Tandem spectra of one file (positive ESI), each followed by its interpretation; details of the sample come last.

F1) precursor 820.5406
125.0013 3
146.9803 6 C2H5NaO4P+
184.0725 100
185.0760 6
283.0161 8
635.4623 17
636.4551 4
637.4756 20
638.4803 9
639.4885 13
759.4431 8
760.4523 4
761.4730 15 C41H71NaO9P+ (loss of C3H9N)
762.4702 4 C40H70NNaO9P+ (loss of C4H10)
763.4808 11
763.5536 5
764.5599 3
804.5304 4
804.5710 6
818.5282 9
818.6017 3
820.5409 16 C44H80NNaO9P+ (precursor)
Identity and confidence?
Tentative composition C44H80NNaO9P+. Confidence 0.81. Retention 731 s.

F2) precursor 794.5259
146.9827 7
184.0730 100
185.0759 7
186.0763 4
252.2670 5 C17H34N+
282.2742 5
494.3276 5
536.4946 8
538.5170 32 C34H68NO3+
605.5450 6
606.5496 10
607.5561 7
611.4615 20
612.4689 11
613.4769 14
615.4857 5
735.4529 17 C39H69NaO9P+ (loss of C3H9N)
736.4583 6
737.4691 7 C39H71NaO9P+ (loss of C3H7N)
737.5502 4
739.4426 6
794.5312 6 C42H78NNaO9P+ (precursor)
Which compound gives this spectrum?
Tentative composition C42H78NNaO9P+. This scan alone may not settle the call. Confidence 0.58. Retention 733 s.

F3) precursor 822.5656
184.0730 100
185.0751 8
283.0180 10
423.3077 3
637.4780 14
638.4876 9
639.4971 7
640.4943 6 C40H66NO5+
641.5135 6
642.5206 4
683.5959 4 C45H79O4+
761.4698 13
761.5386 4
762.4682 9
763.4901 5 C43H72O9P+ (loss of C3H9N)
763.5929 4
764.5563 4 C44H79NO7P+ (loss of C2H2O2)
765.4924 4
765.5713 3
807.5508 4
820.5408 11
822.5613 6 C46H81NO9P+ (precursor)
Best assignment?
Tentative composition C46H81NO9P+. Confidence 0.56. Retention 735 s.

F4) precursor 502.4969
105.0077 8
121.1233 8
133.1021 8
179.0494 9
182.0362 10
184.0702 15
189.1613 8
203.1831 8
242.9881 8
249.0157 10
264.2693 100 C18H34N+
265.2694 18
266.2834 8 C18H36N+
283.2847 9
298.0744 8
330.2747 9
362.2602 9
370.7145 9
371.7805 9
409.1823 10
418.3625 8
448.3384 9
Identity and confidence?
Tentative composition C34H64NO+. Confidence 0.64. Retention 756 s.

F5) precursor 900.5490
91.0611 6
117.0679 9
146.9810 57 C2H5NaO4P+
159.1204 6
173.1362 6
184.0724 63
185.0734 17
380.2592 7
471.3486 6
513.2346 22 C27H39NaO6P+
550.3340 7
615.3245 7
695.4937 8
696.5005 10
697.4968 7
717.4851 100
718.4855 44
719.4904 8
841.4752 65 C49H71NaO8P+ (loss of C3H9N)
842.4754 35 C48H70NNaO8P+ (loss of C4H10)
843.4844 11 C48H71NNaO8P+•
900.5495 64 C52H80NNaO8P+ (precursor)
Which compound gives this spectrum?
Likely the lipid PC 44:12 (C52H80NO8P, [M+Na]+). Confidence 0.81. Retention 767 s.

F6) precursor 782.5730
103.0369 8
109.1098 7
184.0733 100
185.0724 7
194.9980 9
217.1813 7
295.3202 8
361.2718 12 C23H37O3+
363.2805 7
389.3129 19
391.3026 7
392.2908 10 C20H43NO4P+
420.3141 11
575.4899 12
577.5229 10 C40H67NO+•
583.8802 6
598.4744 7
639.5557 11
641.5925 11
721.4967 8
723.4849 13
779.1945 7
Best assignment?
A weak lead: PC 36:4, C44H80NO8P, [M+H]+. This scan alone may not settle the call. Confidence 0.50. Retention 900 s.

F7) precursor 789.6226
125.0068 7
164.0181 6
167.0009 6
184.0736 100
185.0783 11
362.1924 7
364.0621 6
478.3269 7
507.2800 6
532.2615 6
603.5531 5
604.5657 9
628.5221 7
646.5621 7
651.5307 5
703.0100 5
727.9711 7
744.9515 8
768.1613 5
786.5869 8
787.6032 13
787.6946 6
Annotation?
Tentative composition C44H87NO8P+. The selected precursor is its M+1 isotope peak. Confidence 0.58. Retention 961 s.

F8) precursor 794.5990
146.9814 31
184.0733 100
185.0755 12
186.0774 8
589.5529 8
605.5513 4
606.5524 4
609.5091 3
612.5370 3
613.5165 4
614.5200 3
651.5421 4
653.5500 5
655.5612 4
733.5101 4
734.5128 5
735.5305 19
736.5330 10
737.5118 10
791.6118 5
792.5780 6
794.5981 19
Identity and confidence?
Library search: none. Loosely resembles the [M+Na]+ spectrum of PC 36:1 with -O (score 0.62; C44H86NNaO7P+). Formula: undetermined. Retention 978 s.

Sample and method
Source: Mus musculus
MS platform: maXis
Preparation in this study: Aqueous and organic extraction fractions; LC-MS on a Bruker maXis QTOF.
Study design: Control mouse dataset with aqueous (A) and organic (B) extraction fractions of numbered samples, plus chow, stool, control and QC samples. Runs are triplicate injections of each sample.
Extract: aqueous
Dataset: Mouse dataset
